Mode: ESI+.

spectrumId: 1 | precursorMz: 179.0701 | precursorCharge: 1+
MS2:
79.0544, 4 <C6H7+>
91.0541, 11 <C7H7+ (loss of C3H4O3)>
93.0699, 7 <C7H9+ (loss of C3H2O3)>
95.0491, 4 <C6H7O+ (loss of C4H4O2)>
105.0697, 16 <C8H9+ (loss of C2H2O3)>
107.0490, 5 <C7H7O+ (loss of C3H4O2)>
107.0851, 4 <C8H11+ (loss of C2O3)>
109.0646, 7 <C7H9O+ (loss of C3H2O2)>
109.1010, 4
119.0490, 39 <C8H7O+ (loss of C2H4O2)>
119.0854, 18
121.0650, 8 <C8H9O+ (loss of C2H2O2)>
123.0805, 5 <C8H11O+ (loss of C2O2)>
133.0644, 8 <C9H9O+ (loss of CH2O2)>
133.1009, 35
135.0802, 6 <C9H11O+ (loss of CO2)>
137.0593, 7 <C8H9O2+ (loss of C2H2O)>
137.0959, 12
143.0853, 5
147.0438, 100 <C9H7O2+ (loss of CH4O)>
151.0390, 4 <C8H7O3+ (loss of C2H4)>
151.0751, 9 <C9H11O2+ (loss of CO)>
151.1115, 16
161.0597, 10 <C10H9O2+ (loss of H2O)>
161.0794, 13
161.0954, 13
179.0701, 33 <C10H11O3+ precursor>
Interpretation: [M+H]+ of C10H10O3; a weak lead is Methyl 4-hydroxycinnamate, COC(=O)C=Cc1ccc(O)cc1 or something close to it. Confidence 0.54. It comes off at 1.9 min.
Candidates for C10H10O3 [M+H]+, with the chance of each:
0.34 Methyl 4-hydroxycinnamate, COC(=O)C=Cc1ccc(O)cc1
0.07 Coniferyl aldehyde, COc1cc(C=CC=O)ccc1O
0.59 other

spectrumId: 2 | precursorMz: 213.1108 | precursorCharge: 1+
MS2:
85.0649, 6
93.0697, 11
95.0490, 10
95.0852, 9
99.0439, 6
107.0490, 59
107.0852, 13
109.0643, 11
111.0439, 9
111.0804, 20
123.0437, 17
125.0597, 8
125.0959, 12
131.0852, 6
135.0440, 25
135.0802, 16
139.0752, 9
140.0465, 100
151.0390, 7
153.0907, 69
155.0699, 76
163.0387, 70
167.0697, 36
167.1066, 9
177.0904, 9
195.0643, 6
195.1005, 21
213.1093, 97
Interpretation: Losses from the precursor: H2O to 195.1005, C2H6O to 167.0697, C2H4O2 to 153.0907. Fragments with one fitting formula: 167.1066 C10H15O2+, 155.0699 C8H11O3+, 139.0752 C8H11O2+, 135.0802 C9H11O+, 125.0959 C8H13O+, 125.0597 C7H9O2+, 123.0437 C7H7O2+, 111.0804 C7H11O+, 111.0439 C6H7O2+, 109.0643 C7H9O+, 107.0852 C8H11+, 107.0490 C7H7O+, 99.0439 C5H7O2+, 95.0852 C7H11+, 95.0490 C6H7O+, 93.0697 C7H9+, 85.0649 C5H9O+. It comes off at 1.9 min.

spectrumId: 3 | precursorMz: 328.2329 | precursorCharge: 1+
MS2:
87.0441, 7 <C4H7O2+>
89.0596, 90 <C4H9O2+>
97.9646, 6
103.0388, 70 <C4H7O3+>
103.0753, 10 <C5H11O2+>
112.8878, 5
114.0651, 6
133.0247, 6
133.0857, 58 <C6H13O3+>
142.0568, 6
177.1115, 25 <C8H17O4+>
191.0902, 6
239.1476, 7 <C10H23O6+ (loss of C4H11NO)>
265.1319, 7
283.1748, 100 <C12H27O7+ (loss of C2H7N)>
Interpretation: [M+NH4]+ of C14H30O7; best candidate, uncertain: CCOCCOCCOCCOCCOCCOCCO. Class: Organooxygen compounds. Confidence 0.59. It comes off at 1.9 min.
Candidates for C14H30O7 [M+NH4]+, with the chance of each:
0.59 CCOCCOCCOCCOCCOCCOCCO
0.41 other

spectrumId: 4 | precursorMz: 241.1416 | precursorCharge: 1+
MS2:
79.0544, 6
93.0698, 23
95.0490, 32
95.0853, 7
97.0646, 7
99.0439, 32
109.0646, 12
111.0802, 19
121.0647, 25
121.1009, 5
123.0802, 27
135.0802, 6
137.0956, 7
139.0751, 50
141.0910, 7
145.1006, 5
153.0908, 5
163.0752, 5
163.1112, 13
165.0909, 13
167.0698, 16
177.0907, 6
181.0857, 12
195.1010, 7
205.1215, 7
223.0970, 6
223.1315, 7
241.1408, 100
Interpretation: Losses from the precursor: H2O to 223.1315, 2 H2O to 205.1215, C2H6O to 195.1010. Fragments with one fitting formula: 165.0909 C10H13O2+, 163.1112 C11H15O+, 141.0910 C8H13O2+, 137.0956 C9H13O+, 135.0802 C9H11O+, 123.0802 C8H11O+, 121.1009 C9H13+, 121.0647 C8H9O+, 111.0802 C7H11O+, 109.0646 C7H9O+, 99.0439 C5H7O2+, 97.0646 C6H9O+, 95.0853 C7H11+, 95.0490 C6H7O+, 93.0698 C7H9+, 79.0544 C6H7+. It comes off at 2.0 min.

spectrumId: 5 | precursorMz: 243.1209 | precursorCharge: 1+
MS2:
79.0543, 4 <C6H7+>
81.0702, 6 <C6H9+>
95.0494, 4 <C6H7O+>
95.0853, 12 <C7H11+>
97.1087, 4
99.0438, 8
105.0697, 8 <C8H9+>
109.0646, 6 <C7H9O+>
123.0803, 39 <C8H11O+>
127.0759, 5
129.0541, 6 <C7H8NNa+•>
130.0495, 5 <C6H7N2Na+•>
137.0602, 4
146.0773, 5
151.0749, 8
155.0699, 6 <C9H10NNa+•>
161.0963, 7
165.0906, 5
181.0495, 5
189.0910, 5
208.9695, 4
243.1199, 100 <C11H16N4NaO+ precursor>
Interpretation: [M+Na]+ of C11H16N4O; best candidate, uncertain: Lidamidine, CNC(=N)NC(=O)Nc1c(C)cccc1C. A better scan would help confirm this. Confidence 0.55. It comes off at 1.7 min.
Candidates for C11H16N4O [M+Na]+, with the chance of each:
0.55 Lidamidine, CNC(=N)NC(=O)Nc1c(C)cccc1C
0.45 other

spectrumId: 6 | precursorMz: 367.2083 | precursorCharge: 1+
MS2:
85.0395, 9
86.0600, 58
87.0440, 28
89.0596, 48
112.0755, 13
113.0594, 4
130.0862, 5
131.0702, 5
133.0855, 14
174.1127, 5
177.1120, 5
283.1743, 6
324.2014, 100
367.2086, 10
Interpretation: Tentative formulas, best first: C16H27N6O4+ 0.14. Losses from the precursor: HNCO to 324.2014. Fragments with one fitting formula: 133.0855 C6H13O3+, 131.0702 C6H11O3+, 130.0862 C6H12NO2+, 112.0755 C6H10NO+, 89.0596 C4H9O2+, 87.0440 C4H7O2+, 86.0600 C4H8NO+, 85.0395 C3H5N2O+. Possible markers: 89.0596 (polyethylene glycol unit). It comes off at 2.0 min.

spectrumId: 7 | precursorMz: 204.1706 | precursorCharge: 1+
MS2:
99.0802, 6 <C6H11O+>
112.0868, 100 <C5H10N3+ (loss of C4H12O2)>
144.1381, 18 <C8H18NO+ (loss of CH4N2O)>
158.1287, 25 <C7H16N3O+ (loss of C2H6O)>
Interpretation: Best ion formula, uncertain: C9H22N3O2+. Confidence 0.83. It comes off at 1.9 min.
Candidates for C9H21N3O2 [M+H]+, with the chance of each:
0.42 2-(4,4-diethoxybutyl)guanidine, CCOC(CCCN=C(N)N)OCC
0.58 other

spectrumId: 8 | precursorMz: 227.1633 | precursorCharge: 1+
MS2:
93.0698, 16 <C7H9+>
95.0490, 21 <C6H7O+>
105.0695, 11 <C8H9+>
107.0853, 25 <C8H11+>
109.0646, 17 <C7H9O+>
109.1009, 24 <C8H13+>
121.0647, 15 <C8H9O+>
121.1009, 12 <C9H13+>
123.0800, 18 <C8H11O+>
125.0595, 23 <C7H9O2+>
125.0958, 44 <C8H13O+>
135.0802, 18
139.0748, 14 <C8H11O2+ (loss of C5H12O)>
149.0592, 15
149.0956, 12 <C10H13O+ (loss of C3H10O2)>
151.1113, 17 <C10H15O+ (loss of C3H8O2)>
153.0545, 11
163.0751, 17
163.1115, 12 <C11H15O+ (loss of C2H8O2)>
167.0702, 100
167.1064, 23 <C10H15O2+ (loss of C3H8O)>
177.0534, 12
178.0630, 15
181.0497, 28
181.0854, 25
191.1065, 17
209.0806, 23
209.1163, 13
Interpretation: C13H23O3+; most likely C13H22O3 as [M+H]+. No structure assigned. Confidence 0.93. It comes off at 2.0 min.

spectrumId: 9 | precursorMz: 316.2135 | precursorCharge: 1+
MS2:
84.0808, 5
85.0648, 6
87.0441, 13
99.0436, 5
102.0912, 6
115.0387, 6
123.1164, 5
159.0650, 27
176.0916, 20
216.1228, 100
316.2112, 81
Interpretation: Fragments with one fitting formula: 159.0650 C7H11O4+, 123.1164 C9H15+, 115.0387 C5H7O3+, 102.0912 C5H12NO+, 99.0436 C5H7O2+, 87.0441 C4H7O2+, 85.0648 C5H9O+. It comes off at 1.4 min.

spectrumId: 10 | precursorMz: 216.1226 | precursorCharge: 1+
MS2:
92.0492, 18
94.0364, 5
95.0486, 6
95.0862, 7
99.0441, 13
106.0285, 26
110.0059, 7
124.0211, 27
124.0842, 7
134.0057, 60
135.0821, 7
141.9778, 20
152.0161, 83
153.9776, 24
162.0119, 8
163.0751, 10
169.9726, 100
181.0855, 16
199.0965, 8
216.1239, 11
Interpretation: Best ion formula, uncertain: C10H18NO4+. It comes off at 2.0 min.

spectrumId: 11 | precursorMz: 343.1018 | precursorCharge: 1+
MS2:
81.0336, 15 <C5H5O+>
109.0282, 6 <C6H5O2+>
140.0469, 10
155.0700, 6 <C8H11O3+>
171.0647, 4 <C8H11O4+>
181.0493, 100 <C9H9O4+>
325.0900, 11 <C15H17O8+ (loss of H2O)>
Interpretation: [M+H-H2O]+ of C15H20O10; a weak lead is COc1cc(C(=O)OCC2OC(O)C(O)C(O)C2O)cc(OC)c1O or something close to it. Class: Tannins. Confidence 0.59. It comes off at 1.4 min.
Candidates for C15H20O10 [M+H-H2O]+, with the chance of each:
0.59 COc1cc(C(=O)OCC2OC(O)C(O)C(O)C2O)cc(OC)c1O
0.05 Benzoic acid + 1O, 2MeO, O-Hex, COc1cc(C(=O)OC2OC(CO)C(O)C(O)C2O)cc(OC)c1O
0.36 other

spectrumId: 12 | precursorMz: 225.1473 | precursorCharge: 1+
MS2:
81.0699, 29 <C6H9+>
93.0698, 25 <C7H9+>
95.0491, 91 <C6H7O+>
95.0856, 33 <C7H11+>
97.0649, 25 <C6H9O+>
99.0438, 100 <C5H7O2+>
105.0700, 25 <C8H9+>
107.0857, 38 <C8H11+>
109.0647, 56 <C7H9O+>
111.0807, 70 <C7H11O+>
113.0598, 29 <C6H9O2+>
119.0857, 39 <C9H11+>
121.1014, 36 <C9H13+>
123.0441, 24 <C7H7O2+>
123.0799, 65 <C8H11O+>
133.1014, 28 <C10H13+ (loss of C3H8O3)>
137.0600, 31 <C8H9O2+ (loss of C5H12O)>
139.0755, 44 <C8H11O2+ (loss of C5H10O)>
147.0806, 24 <C10H11O+ (loss of C3H10O2)>
149.0960, 65 <C10H13O+ (loss of C3H8O2)>
151.0755, 26 <C9H11O2+ (loss of C4H10O)>
161.0956, 65 <C11H13O+ (loss of C2H8O2)>
165.0912, 50 <C10H13O2+ (loss of C3H8O)>
179.1067, 58 <C11H15O2+ (loss of C2H6O)>
189.0916, 48
207.1013, 85
207.1376, 74 <C13H19O2+ (loss of H2O)>
225.1486, 38 <C13H21O3+ precursor>
Interpretation: C13H21O3+; most likely C13H20O3 as [M+H]+. No structure assigned. Confidence 0.75. It comes off at 1.6 min.

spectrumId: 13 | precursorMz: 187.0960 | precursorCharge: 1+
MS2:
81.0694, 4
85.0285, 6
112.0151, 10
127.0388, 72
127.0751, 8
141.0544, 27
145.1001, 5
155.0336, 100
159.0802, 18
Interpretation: C9H15O4+; most likely C9H14O4 as [M+H]+. No structure assigned. It comes off at 1.5 min.

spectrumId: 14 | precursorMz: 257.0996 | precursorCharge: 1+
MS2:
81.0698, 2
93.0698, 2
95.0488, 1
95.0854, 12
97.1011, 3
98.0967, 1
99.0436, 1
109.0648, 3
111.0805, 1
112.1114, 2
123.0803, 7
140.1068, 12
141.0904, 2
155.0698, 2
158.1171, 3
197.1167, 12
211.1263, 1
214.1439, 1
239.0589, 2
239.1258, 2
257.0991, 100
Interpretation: Best ion formula, uncertain: C10H18NaO6+. This ion alone may not settle the call. It comes off at 2.0 min.

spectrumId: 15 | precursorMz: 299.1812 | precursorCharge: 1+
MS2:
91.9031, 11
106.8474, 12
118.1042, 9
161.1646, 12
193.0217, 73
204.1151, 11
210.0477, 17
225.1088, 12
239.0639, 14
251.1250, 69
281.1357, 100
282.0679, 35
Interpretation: Best ion formula, uncertain: C11H27N2O7+. This ion alone may not settle the call. It comes off at 1.3 min.

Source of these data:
Species named by the depositors: Homo sapiens
MS platform: Q Exactive
Material: surface swab
Extract: ethanol
Setting: house
Data set: Homechem LCMS data
Tags: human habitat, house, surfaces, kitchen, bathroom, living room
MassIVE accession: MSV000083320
